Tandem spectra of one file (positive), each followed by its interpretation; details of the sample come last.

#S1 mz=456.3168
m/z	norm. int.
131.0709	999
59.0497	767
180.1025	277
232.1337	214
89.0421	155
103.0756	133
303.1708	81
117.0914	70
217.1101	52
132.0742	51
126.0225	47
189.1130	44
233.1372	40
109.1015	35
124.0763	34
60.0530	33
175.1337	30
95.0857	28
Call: Ion formula probably C21H46NO9+. tR 3.6 min.
Assigned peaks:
- 59.0497: C3H7O+
- 103.0756: C5H11O2+
- 117.0914: C6H13O2+
- 131.0709: C6H11O3+
- 180.1025: C10H14NO2+
- 189.1130: C9H17O4+
- 232.1337: C14H18NO2+

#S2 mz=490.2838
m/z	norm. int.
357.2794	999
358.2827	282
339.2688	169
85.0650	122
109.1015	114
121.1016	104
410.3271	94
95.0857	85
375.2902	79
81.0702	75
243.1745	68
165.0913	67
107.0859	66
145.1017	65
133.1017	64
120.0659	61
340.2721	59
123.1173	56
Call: C24H44NO7S+; most likely C24H40O7S as [M+NH4]+. No structure assigned. tR 3.6 min.

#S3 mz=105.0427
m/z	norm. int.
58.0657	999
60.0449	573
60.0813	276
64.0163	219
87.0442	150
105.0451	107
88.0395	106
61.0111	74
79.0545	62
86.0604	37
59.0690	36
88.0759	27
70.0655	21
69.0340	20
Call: The ion is C4H6N2Na+. Another ion of the same compound would help confirm this. tR 3.6 min.

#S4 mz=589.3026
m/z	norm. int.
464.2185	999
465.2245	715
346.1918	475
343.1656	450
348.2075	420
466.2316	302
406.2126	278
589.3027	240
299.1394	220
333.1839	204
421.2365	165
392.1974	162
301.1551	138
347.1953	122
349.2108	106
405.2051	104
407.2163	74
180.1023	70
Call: C33H41N4O6+; most likely C33H40N4O6 as [M+H]+. No structure assigned. Class: Tetrapyrroles and derivatives. tR 3.6 min.
Structure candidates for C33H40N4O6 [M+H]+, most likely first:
- CC=C1C(=CC2=NC(=Cc3[nH]c(CC4NC(=O)C(CC)=C4C)c(C)c3CCC(=O)O)C(CCC(=O)O)=C2C)NC(=O)C1C (in silico), p=0.10
- something else, p=0.90
Assigned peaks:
- 180.1023: C10H14NO2+
- 299.1394: C17H19N2O3+
- 301.1551: C17H21N2O3+
- 333.1839: C21H23N3O+•
- 343.1656: C19H23N2O4+
- 346.1918: C22H24N3O+
- 348.2075: C22H26N3O+
- 392.1974: C23H26N3O3+ (C10H15NO3 lost)
- 405.2051: C24H27N3O3+•
- 406.2126: C24H28N3O3+ (C9H13NO3 lost)
- 421.2365: C25H31N3O3+•
- 464.2185: C26H30N3O5+ (C7H11NO lost)
- 589.3027: C33H41N4O6+ (precursor)

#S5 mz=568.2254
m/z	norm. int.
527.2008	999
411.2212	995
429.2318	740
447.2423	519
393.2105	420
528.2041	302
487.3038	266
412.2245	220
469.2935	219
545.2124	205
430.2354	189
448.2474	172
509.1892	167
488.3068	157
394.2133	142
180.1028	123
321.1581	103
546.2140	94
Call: Formula: undetermined. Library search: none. tR 3.7 min.

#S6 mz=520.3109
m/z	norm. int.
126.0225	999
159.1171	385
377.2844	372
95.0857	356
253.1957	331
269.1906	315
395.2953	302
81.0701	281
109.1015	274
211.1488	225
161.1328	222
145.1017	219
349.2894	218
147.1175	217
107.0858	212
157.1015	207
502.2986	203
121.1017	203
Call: Ion formula probably C25H46NO10+. This spectrum alone may not be enough to confirm it. tR 3.7 min.
Assigned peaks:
- 81.0701: C6H9+
- 95.0857: C7H11+
- 107.0858: C8H11+
- 109.1015: C8H13+
- 121.1017: C9H13+
- 145.1017: C11H13+
- 147.1175: C11H15+
- 157.1015: C12H13+
- 159.1171: C12H15+
- 161.1328: C12H17+
- 211.1488: C16H19+
- 253.1957: C19H25+
- 269.1906: C19H25O+

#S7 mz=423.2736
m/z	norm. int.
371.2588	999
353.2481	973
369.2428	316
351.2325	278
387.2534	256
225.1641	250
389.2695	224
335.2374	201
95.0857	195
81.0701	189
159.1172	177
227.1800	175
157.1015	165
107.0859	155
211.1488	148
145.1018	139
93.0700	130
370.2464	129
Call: Mass differences fit 2 H2O to 387.2534, 3 H2O to 369.2428. Small ions: 159.1172 C12H15+, 157.1015 C12H13+, 145.1018 C11H13+, 107.0859 C8H11+, 95.0857 C7H11+, 93.0700 C7H9+, 81.0701 C6H9+. Formula: undetermined. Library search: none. tR 3.7 min.

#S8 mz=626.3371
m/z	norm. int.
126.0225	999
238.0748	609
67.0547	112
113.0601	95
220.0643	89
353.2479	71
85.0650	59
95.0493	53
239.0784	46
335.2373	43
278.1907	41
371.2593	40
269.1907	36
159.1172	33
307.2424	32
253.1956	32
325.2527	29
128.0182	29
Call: Small ions: 113.0601 C6H9O2+, 95.0493 C6H7O+, 85.0650 C5H9O+, 67.0547 C5H7+. Formula candidates: C32H52NO9S+, score 0.11. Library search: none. tR 3.7 min.

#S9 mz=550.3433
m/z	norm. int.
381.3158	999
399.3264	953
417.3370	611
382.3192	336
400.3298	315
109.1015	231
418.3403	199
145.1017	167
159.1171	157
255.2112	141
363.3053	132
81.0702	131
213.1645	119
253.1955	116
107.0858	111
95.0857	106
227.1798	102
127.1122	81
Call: C27H52NO8S+; most likely C27H48O8S as [M+NH4]+. No structure assigned. tR 3.7 min.

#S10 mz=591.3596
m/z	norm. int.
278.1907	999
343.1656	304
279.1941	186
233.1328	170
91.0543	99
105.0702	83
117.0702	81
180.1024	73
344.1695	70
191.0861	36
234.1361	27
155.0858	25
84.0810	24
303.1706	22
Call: Ion formula probably C26H55O14+. This spectrum alone may not be enough to confirm it. Some main peaks are unassigned, so the spectrum may be mixed. tR 3.8 min.

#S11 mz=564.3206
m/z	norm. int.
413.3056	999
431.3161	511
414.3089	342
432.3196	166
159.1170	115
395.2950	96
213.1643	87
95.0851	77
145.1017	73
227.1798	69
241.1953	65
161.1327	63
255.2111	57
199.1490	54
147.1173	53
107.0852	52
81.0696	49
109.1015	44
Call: C27H50NO9S+; most likely C27H46O9S as [M+NH4]+. No structure assigned. tR 3.8 min.

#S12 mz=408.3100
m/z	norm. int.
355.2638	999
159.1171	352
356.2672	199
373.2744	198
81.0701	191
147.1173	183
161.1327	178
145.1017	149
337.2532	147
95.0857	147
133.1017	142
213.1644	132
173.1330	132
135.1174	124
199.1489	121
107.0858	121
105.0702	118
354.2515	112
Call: Tentatively 7alpha-hydroxy-3-oxo-5beta-cholan-24-oate, CC(CCC(=O)O)C1CCC2C3C(O)CC4CC(=O)CCC4(C)C3CCC12C or a related isomer (C24H38O4, [M+NH4]+). Class: Steroids and steroid derivatives. tR 3.8 min.
Structure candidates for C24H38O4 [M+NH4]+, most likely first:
- Apocholic acid, CC(CCC(=O)O)C1CCC2=C3CCC4CC(O)CCC4(C)C3CC(O)C21C, p=0.30
- 7alpha-hydroxy-3-oxo-5beta-cholan-24-oate, CC(CCC(=O)O)C1CCC2C3C(O)CC4CC(=O)CCC4(C)C3CCC12C, p=0.12
- something else, p=0.58
Assigned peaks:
- 81.0701: C6H9+
- 95.0857: C7H11+
- 105.0702: C8H9+
- 107.0858: C8H11+
- 133.1017: C10H13+
- 135.1174: C10H15+
- 145.1017: C11H13+
- 147.1173: C11H15+
- 159.1171: C12H15+
- 161.1327: C12H17+
- 173.1330: C13H17+
- 199.1489: C15H19+
- 213.1644: C16H21+ (C8H21NO4 lost)
- 337.2532: C24H33O+ (H9NO3 lost)
- 355.2638: C24H35O2+ (2 H2O + NH3 lost)
- 373.2744: C24H37O3+ (H2O + NH3 lost)

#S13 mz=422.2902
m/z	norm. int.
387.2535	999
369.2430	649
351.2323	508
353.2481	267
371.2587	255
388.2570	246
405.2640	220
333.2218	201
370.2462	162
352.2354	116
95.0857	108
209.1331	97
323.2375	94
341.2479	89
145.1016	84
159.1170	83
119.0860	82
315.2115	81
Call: Tentatively 3a-7,12-diketo-cholanic-acid, CC(CCC(=O)O)C1CCC2C3C(=O)CC4CC(O)CCC4(C)C3CC(=O)C12C or a related isomer (C24H36O5, [M+NH4]+). Class: Steroids and steroid derivatives. tR 3.8 min.
Structure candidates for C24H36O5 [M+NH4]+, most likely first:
- 3a-7,12-diketo-cholanic-acid, CC(CCC(=O)O)C1CCC2C3C(=O)CC4CC(O)CCC4(C)C3CC(=O)C12C, p=0.34
- 3alpha-Hydroxy-1,7-dioxo-5beta-cholan-24-oic Acid, CC(CCC(=O)O)C1CCC2C3C(=O)CC4CC(O)CC(=O)C4(C)C3CCC12C, p=0.05
- CC(CCC(=O)O)C1CCC2C3CC(=O)C4CC(=O)CCC4(C)C3CC(O)C12C, p=0.03
- something else, p=0.58
Assigned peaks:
- 95.0857: C7H11+
- 119.0860: C9H11+
- 145.1016: C11H13+
- 159.1170: C12H15+
- 209.1331: C16H17+
- 323.2375: C23H31O+ (CH9NO4 lost)
- 333.2218: C24H29O+ (H11NO4 lost)
- 341.2479: C23H33O2+ (CH7NO3 lost)
- 351.2323: C24H31O2+ (H9NO3 lost)
- 369.2430: C24H33O3+ (2 H2O + NH3 lost)
- 387.2535: C24H35O4+ (H2O + NH3 lost)
- 405.2640: C24H37O5+ (NH3 lost)

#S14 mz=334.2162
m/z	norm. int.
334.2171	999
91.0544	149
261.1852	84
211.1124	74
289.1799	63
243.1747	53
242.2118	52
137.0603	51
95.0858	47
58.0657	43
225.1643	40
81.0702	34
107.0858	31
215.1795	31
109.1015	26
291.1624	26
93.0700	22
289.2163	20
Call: Small ions: 109.1015 C8H13+, 107.0858 C8H11+, 95.0858 C7H11+, 93.0700 C7H9+, 91.0544 C7H7+, 81.0702 C6H9+, 58.0657 C3H8N+. Formula: undetermined. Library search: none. tR 3.8 min.

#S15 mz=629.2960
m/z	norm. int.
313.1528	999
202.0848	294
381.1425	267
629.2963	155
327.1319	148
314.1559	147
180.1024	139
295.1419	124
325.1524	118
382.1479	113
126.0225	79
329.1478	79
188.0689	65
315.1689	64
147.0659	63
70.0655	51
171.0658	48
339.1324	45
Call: C33H42N4NaO7+; most likely C33H42N4O7 as [M+Na]+. No structure assigned. Class: Tetrapyrroles and derivatives. tR 3.8 min.
Assigned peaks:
- 70.0655: C4H8N+
- 147.0659: C6H11O4+
- 171.0658: C8H11O4+
- 180.1024: C10H14NO2+
- 188.0689: C9H11NNaO2+
- 202.0848: C10H13NNaO2+
- 315.1689: C16H24N2NaO3+
- 339.1324: C17H20N2NaO4+
- 629.2963: C33H42N4NaO7+ (precursor)

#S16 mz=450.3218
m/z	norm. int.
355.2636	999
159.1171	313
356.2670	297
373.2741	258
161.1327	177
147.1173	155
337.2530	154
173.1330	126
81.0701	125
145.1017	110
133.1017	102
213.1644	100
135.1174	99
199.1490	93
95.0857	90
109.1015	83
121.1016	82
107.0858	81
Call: C26H44NO5+; most likely C26H40O5 as [M+NH4]+. No structure assigned. Class: Steroids and steroid derivatives. tR 3.8 min.
Structure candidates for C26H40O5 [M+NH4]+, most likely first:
- CC(=O)OC1CCC2(C)C(CC(=O)C3C2CCC2(C)C(C(C)CCC(=O)O)CCC32)C1, p=0.10
- CC(=O)OC1CCC2(C)C(C1)C(=O)CC1C2CCC2(C)C(C(C)CCC(=O)O)CCC12 (in silico), p=0.04
- something else, p=0.86
Assigned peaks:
- 81.0701: C6H9+
- 95.0857: C7H11+
- 107.0858: C8H11+
- 109.1015: C8H13+
- 121.1016: C9H13+
- 133.1017: C10H13+
- 135.1174: C10H15+
- 145.1017: C11H13+
- 147.1173: C11H15+
- 159.1171: C12H15+
- 161.1327: C12H17+
- 173.1330: C13H17+
- 199.1490: C15H19+
- 213.1644: C16H21+
- 337.2530: C24H33O+ (C2H11NO4 lost)
- 355.2636: C24H35O2+ (C2H9NO3 lost)
- 373.2741: C24H37O3+ (C2H7NO2 lost)

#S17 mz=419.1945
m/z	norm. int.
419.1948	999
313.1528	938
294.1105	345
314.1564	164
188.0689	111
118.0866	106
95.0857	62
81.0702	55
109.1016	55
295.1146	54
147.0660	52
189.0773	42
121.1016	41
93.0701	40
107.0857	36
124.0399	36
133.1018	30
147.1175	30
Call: Ion formula probably C23H28N2NaO4+. tR 3.9 min.
Assigned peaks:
- 81.0702: C6H9+
- 93.0701: C7H9+
- 95.0857: C7H11+
- 109.1016: C8H13+
- 118.0866: C5H12NO2+
- 121.1016: C9H13+
- 147.0660: C6H11O4+
- 188.0689: C9H11NNaO2+
- 294.1105: C16H17NNaO3+ (C7H11NO lost)
- 313.1528: C16H22N2NaO3+ (C7H6O lost)
- 419.1948: C23H28N2NaO4+ (precursor)

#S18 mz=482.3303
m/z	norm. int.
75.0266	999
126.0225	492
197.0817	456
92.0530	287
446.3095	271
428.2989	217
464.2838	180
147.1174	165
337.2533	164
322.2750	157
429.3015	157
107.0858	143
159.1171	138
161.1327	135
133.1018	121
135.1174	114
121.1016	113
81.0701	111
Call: Tentatively CSCCNC(=O)CCC(C)C1CCC2C3C(O)C(O)C4CC(O)CCC4(C)C3CCC12C or a related isomer (C27H47NO4S, [M+H]+). Class: Steroids and steroid derivatives. A better scan would help confirm this. tR 3.9 min.
Structure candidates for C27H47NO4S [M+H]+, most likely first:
- CSCCNC(=O)CCC(C)C1CCC2C3C(O)C(O)C4CC(O)CCC4(C)C3CCC12C, p=0.37
- CSCCNC(=O)CCC(C)C1CCC2C3C(O)CC4CC(O)CCC4(C)C3CC(O)C12C, p=0.13
- something else, p=0.50
Assigned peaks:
- 75.0266: C3H7S+
- 81.0701: C6H9+
- 92.0530: C3H10NS+
- 107.0858: C8H11+
- 121.1016: C9H13+
- 126.0225: C2H8NO3S+
- 133.1018: C10H13+
- 135.1174: C10H15+
- 147.1174: C11H15+
- 159.1171: C12H15+
- 161.1327: C12H17+
- 197.0817: C10H13O4+
- 322.2750: C20H36NO2+ (C7H12O2S lost)
- 337.2533: C24H33O+ (C3H15NO3S lost)
- 428.2989: C27H42NOS+ (3 H2O lost)
- 446.3095: C27H44NO2S+ (2 H2O lost)

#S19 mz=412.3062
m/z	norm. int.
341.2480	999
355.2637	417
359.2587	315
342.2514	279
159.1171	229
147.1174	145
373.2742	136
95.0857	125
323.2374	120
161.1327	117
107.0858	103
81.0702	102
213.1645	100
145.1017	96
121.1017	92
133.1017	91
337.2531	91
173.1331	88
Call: [M+NH4]+ of C23H38O5; best candidate, uncertain: Norcholic acid, CC(CC(=O)O)C1CCC2C3C(O)CC4CC(O)CCC4(C)C3CC(O)C12C. Class: Steroids and steroid derivatives. tR 3.9 min.
Structure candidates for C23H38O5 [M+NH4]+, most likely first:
- Norcholic acid, CC(CC(=O)O)C1CCC2C3C(O)CC4CC(O)CCC4(C)C3CC(O)C12C, p=0.51
- CC(CCC(=O)O)C1CCC2C1C(O)CC1C2C(O)CC2CC(O)CCC21C, p=0.08
- CC(CCC(=O)O)C1CCC2C3C(O)CC4CC(O)CCC4C3CC(O)C12C, p=0.05
- Noravicholic acid, CC(CC(=O)O)C1C(O)CC2C3C(O)CC4CC(O)CCC4(C)C3CCC21C, p=0.04
- CC(CCC(=O)O)C1C(O)CC2C1CCC1C2C(O)CC2CC(O)CCC21C, p=0.04
- something else, p=0.28
Assigned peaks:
- 81.0702: C6H9+
- 95.0857: C7H11+
- 107.0858: C8H11+
- 121.1017: C9H13+
- 133.1017: C10H13+
- 145.1017: C11H13+
- 147.1174: C11H15+
- 159.1171: C12H15+
- 161.1327: C12H17+
- 173.1331: C13H17+
- 213.1645: C16H21+ (C7H21NO5 lost)
- 323.2374: C23H31O+ (H11NO4 lost)
- 341.2480: C23H33O2+ (H9NO3 lost)
- 359.2587: C23H35O3+ (2 H2O + NH3 lost)

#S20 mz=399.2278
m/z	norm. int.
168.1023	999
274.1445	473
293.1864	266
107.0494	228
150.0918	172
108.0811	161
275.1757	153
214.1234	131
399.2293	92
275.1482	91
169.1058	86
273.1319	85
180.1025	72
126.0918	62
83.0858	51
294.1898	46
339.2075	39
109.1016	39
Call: C23H31N2O4+; most likely C23H30N2O4 as [M+H]+. No structure assigned. tR 3.9 min.
Assigned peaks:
- 83.0858: C6H11+
- 107.0494: C7H7O+
- 108.0811: C7H10N+
- 126.0918: C7H12NO+
- 150.0918: C9H12NO+
- 168.1023: C9H14NO2+
- 180.1025: C10H14NO2+
- 214.1234: C14H16NO+ (C9H15NO3 lost)
- 274.1445: C16H20NO3+ (C7H11NO lost)
- 275.1757: C16H23N2O2+ (C7H8O2 lost)
- 293.1864: C16H25N2O3+ (C7H6O lost)
- 399.2293: C23H31N2O4+ (precursor)

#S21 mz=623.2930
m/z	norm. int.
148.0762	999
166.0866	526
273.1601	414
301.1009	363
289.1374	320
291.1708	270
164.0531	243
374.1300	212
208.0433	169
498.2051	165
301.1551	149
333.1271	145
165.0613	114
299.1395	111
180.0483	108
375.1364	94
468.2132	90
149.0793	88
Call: Formula: undetermined. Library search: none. tR 3.9 min.

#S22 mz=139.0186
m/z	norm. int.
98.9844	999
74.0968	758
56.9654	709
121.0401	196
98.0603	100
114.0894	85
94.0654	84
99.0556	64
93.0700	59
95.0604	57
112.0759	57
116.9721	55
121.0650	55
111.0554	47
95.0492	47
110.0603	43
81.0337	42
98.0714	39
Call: Formula: undetermined. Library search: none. tR 4.0 min.

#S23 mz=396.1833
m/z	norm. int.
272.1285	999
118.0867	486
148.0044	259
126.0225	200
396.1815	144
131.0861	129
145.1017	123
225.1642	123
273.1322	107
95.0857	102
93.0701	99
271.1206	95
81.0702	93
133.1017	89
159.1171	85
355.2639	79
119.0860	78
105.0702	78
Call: Small ions: 159.1171 C12H15+, 145.1017 C11H13+, 133.1017 C10H13+, 131.0861 C10H11+, 119.0860 C9H11+, 118.0867 C5H12NO2+, 105.0702 C8H9+, 95.0857 C7H11+, 93.0701 C7H9+, 81.0702 C6H9+. Formula: undetermined. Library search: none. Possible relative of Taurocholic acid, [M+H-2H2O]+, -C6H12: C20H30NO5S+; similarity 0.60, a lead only. tR 4.0 min.

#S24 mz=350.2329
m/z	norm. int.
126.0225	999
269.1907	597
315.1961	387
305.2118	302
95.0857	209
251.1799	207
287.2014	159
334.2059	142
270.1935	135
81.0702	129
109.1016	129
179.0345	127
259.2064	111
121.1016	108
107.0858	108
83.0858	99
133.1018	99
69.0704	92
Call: Ion formula probably C20H32NO4+. tR 4.0 min.
Assigned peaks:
- 69.0704: C5H9+
- 81.0702: C6H9+
- 83.0858: C6H11+
- 95.0857: C7H11+
- 107.0858: C8H11+
- 109.1016: C8H13+
- 121.1016: C9H13+
- 133.1018: C10H13+
- 179.0345: C9H7O4+ (C11H25N lost)
- 251.1799: C19H23+ (CH9NO4 lost)
- 259.2064: C18H27O+ (C2H5NO3 lost)
- 269.1907: C19H25O+ (CH7NO3 lost)
- 287.2014: C19H27O2+ (CH5NO2 lost)
- 305.2118: C19H29O3+ (CH3NO lost)
- 315.1961: C20H27O3+ (H2O + NH3 lost)

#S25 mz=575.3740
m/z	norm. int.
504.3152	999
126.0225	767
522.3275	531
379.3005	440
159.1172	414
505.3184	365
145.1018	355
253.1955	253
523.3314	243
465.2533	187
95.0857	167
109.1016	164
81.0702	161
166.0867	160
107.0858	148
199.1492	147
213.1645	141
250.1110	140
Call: Tentatively CC(CCCC(C)C1CCC2C3C(O)CC4CC(O)CCC4(C)C3CC(O)C12C)C(=O)NCCS(=O)(=O)O or a related isomer (C29H51NO7S, [M+NH4]+). Class: Steroids and steroid derivatives. tR 4.0 min.
Structure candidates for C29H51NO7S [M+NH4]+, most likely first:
- CC(CCCC(C)C1CCC2C3C(O)CC4CC(O)CCC4(C)C3CC(O)C12C)C(=O)NCCS(=O)(=O)O, p=0.27
- CC(CCCC(C)C1CCC2C3C(O)CC4CC(O)CC(O)C4(C)C3CCC12C)C(=O)NCCS(=O)(=O)O, p=0.03
- something else, p=0.70
Assigned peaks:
- 81.0702: C6H9+
- 95.0857: C7H11+
- 107.0858: C8H11+
- 109.1016: C8H13+
- 126.0225: C2H8NO3S+
- 145.1018: C11H13+
- 159.1172: C12H15+
- 166.0867: C9H12NO2+
- 199.1492: C15H19+
- 213.1645: C16H21+
- 250.1110: C10H20NO4S+
- 253.1955: C19H25+
- 504.3152: C29H46NO4S+ (H9NO3 lost)
- 522.3275: C29H48NO5S+ (2 H2O + NH3 lost)

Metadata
Species: Mus musculus
MS platform: Q Exactive
Material: feces
Title: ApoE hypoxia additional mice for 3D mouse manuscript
Tags: bile acids, murine
Accession: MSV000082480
